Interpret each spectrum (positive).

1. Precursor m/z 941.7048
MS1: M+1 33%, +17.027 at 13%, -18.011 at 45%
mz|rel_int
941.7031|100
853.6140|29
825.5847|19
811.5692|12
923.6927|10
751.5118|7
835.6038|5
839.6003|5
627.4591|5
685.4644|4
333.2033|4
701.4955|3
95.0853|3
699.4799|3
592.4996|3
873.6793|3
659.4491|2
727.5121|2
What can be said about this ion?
Mass differences fit H2O to 923.6927. Small ions: 95.0853 C7H11+. Eluted at 7.8 min. Collision energy 35.

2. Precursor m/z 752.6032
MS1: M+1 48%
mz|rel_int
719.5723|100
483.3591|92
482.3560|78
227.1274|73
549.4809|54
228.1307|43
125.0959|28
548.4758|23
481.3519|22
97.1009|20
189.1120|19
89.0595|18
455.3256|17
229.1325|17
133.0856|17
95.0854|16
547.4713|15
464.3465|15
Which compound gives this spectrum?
The ion is C44H82NO8+. A better scan would help confirm this. Eluted at 7.8 min. Collision energy 35.

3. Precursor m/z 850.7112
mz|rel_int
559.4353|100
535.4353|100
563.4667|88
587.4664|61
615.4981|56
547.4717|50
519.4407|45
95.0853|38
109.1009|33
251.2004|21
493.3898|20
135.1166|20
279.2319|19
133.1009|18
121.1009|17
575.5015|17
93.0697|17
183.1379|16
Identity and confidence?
Best ion formula, uncertain: C51H96NO8+. Eluted at 7.8 min. Collision energy 35.
Peak assignments: 93.0697 = C7H9+; 95.0853 = C7H11+; 109.1009 = C8H13+; 121.1009 = C9H13+; 135.1166 = C10H15+; 183.1379 = C11H19O2+; 251.2004 = C16H27O2+; 279.2319 = C18H31O2+; 493.3898 = C30H53O5+; 519.4407 = C33H59O4+; 535.4353 = C33H59O5+; 547.4717 = C35H63O4+; 563.4667 = C35H63O5+; 575.5015 = C37H67O4+

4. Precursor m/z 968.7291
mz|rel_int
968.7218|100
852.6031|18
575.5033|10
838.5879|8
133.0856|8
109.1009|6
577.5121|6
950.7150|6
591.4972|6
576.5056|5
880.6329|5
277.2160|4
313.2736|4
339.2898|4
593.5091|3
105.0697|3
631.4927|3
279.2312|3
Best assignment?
Mass differences fit H2O to 950.7150. Small ions: 109.1009 C8H13+, 105.0697 C8H9+. The spectrum may be mixed. Eluted at 7.8 min. Collision energy 35.

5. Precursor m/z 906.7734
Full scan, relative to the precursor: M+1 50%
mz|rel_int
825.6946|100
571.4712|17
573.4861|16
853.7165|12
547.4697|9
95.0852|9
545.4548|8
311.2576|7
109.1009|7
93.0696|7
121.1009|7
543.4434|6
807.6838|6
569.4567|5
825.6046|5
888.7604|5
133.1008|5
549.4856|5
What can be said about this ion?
Best ion formula, uncertain: C55H104NO8+. Eluted at 7.8 min. Collision energy 35.
Peak assignments: 93.0696 = C7H9+; 95.0852 = C7H11+; 109.1009 = C8H13+; 121.1009 = C9H13+; 311.2576 = C19H35O3+; 545.4548 = C35H61O4+; 547.4697 = C35H63O4+; 549.4856 = C35H65O4+; 573.4861 = C37H65O4+; 807.6838 = C53H91O5+ (loss of C2H13NO3); 825.6946 = C53H93O6+ (loss of C2H11NO2); 888.7604 = C55H102NO7+ (loss of H2O)

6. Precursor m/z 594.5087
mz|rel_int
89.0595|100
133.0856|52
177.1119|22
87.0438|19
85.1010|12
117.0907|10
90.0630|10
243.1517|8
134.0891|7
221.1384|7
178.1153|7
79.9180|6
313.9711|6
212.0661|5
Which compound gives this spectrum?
Small ions: 117.0907 C6H13O2+, 89.0595 C4H9O2+, 87.0438 C4H7O2+, 85.1010 C6H13+. Possible markers: 89.0595 (polyethylene glycol unit). The spectrum may be mixed. Eluted at 7.8 min. Collision energy 35.

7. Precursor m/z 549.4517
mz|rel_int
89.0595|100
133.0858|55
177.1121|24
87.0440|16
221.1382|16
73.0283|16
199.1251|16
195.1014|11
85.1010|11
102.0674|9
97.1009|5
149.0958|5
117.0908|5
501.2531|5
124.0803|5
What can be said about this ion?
Best ion formula, uncertain: C34H61O5+. Another ion of the same compound would help confirm this. The spectrum may be mixed. Eluted at 7.8 min. Collision energy 35.
Peak assignments: 73.0283 = C3H5O2+; 85.1010 = C6H13+; 87.0440 = C4H7O2+; 97.1009 = C7H13+; 117.0908 = C6H13O2+; 149.0958 = C10H13O+; 195.1014 = C11H15O3+

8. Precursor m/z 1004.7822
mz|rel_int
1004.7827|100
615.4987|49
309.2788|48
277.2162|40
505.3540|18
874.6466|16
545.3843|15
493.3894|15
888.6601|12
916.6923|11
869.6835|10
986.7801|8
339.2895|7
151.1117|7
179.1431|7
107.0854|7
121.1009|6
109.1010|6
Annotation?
Small ions: 151.1117 C10H15O+, 121.1009 C9H13+, 109.1010 C8H13+, 107.0854 C8H11+. Eluted at 7.8 min. Collision energy 35.

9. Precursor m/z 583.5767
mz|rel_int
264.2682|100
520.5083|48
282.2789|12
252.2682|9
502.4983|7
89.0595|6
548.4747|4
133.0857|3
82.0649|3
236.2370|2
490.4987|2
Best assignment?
A weak lead: Cer 36:1;O2, C36H71NO3, [M+NH4]+. The spectrum may be mixed. Eluted at 7.8 min. Collision energy 35.
Peak assignments: 252.2682 = C17H34N+; 264.2682 = C18H34N+; 282.2789 = C18H36NO+; 502.4983 = C34H64NO+ (loss of C2H11NO2); 520.5083 = C34H66NO2+ (loss of C2H9NO)

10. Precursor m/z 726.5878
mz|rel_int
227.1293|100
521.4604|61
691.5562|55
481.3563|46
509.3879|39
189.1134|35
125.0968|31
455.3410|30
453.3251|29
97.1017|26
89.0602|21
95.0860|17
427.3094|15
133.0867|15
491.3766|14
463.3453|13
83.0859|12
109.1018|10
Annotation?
Best ion formula, uncertain: C42H80NO8+. The spectrum may be mixed. Eluted at 7.8 min. Collision energy 35.

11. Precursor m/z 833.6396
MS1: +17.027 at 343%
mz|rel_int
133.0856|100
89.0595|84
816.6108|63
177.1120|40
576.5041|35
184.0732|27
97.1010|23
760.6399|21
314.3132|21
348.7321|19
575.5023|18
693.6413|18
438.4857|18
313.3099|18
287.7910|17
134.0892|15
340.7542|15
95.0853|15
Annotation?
Likely formula C42H86O14 ([M+NH4]+, ion C42H90NO14+). What was isolated is the M+1 isotope of that ion. Eluted at 7.8 min. Collision energy 35.

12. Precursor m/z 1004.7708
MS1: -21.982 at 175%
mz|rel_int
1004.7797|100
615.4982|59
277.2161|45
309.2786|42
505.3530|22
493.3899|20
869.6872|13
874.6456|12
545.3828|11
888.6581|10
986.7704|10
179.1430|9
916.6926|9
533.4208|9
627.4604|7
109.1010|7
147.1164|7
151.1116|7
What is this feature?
Small ions: 151.1116 C10H15O+, 147.1164 C11H15+, 109.1010 C8H13+. Eluted at 7.8 min. Collision energy 35.

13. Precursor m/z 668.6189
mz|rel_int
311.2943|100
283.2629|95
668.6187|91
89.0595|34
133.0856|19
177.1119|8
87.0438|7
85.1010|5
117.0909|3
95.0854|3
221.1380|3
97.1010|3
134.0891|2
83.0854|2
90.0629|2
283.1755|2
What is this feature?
Best ion formula, uncertain: C41H82NO5+. The spectrum may be mixed. Eluted at 7.8 min. Collision energy 35.
Peak assignments: 85.1010 = C6H13+; 87.0438 = C4H7O2+; 283.2629 = C18H35O2+; 311.2943 = C20H39O2+; 668.6187 = C41H82NO5+ (precursor)

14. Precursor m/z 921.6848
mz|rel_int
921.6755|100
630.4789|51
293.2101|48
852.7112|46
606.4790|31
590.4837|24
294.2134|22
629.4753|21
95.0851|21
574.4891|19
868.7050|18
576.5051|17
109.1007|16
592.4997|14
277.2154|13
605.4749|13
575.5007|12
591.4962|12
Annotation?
Small ions: 109.1007 C8H13+, 95.0851 C7H11+. The spectrum may be mixed. Eluted at 7.8 min. Collision energy 35.

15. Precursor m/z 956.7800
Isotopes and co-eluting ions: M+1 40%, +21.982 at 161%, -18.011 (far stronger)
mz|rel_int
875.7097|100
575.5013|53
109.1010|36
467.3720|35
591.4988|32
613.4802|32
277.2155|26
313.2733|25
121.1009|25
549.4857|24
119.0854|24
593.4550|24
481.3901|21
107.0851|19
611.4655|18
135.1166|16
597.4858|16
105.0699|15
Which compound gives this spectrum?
Small ions: 135.1166 C10H15+, 121.1009 C9H13+, 119.0854 C9H11+, 109.1010 C8H13+, 107.0851 C8H11+, 105.0699 C8H9+. Eluted at 7.8 min. Collision energy 35.

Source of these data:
Sample origin: Homo sapiens
MS platform: Obitrap ID-X Tribrid
Method: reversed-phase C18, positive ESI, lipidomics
Clinical group: deceased body donor
Time: 2-10 days (fresh, pre-placement)
Material: tibial bone
Decomposition stage: Fresh
Dataset: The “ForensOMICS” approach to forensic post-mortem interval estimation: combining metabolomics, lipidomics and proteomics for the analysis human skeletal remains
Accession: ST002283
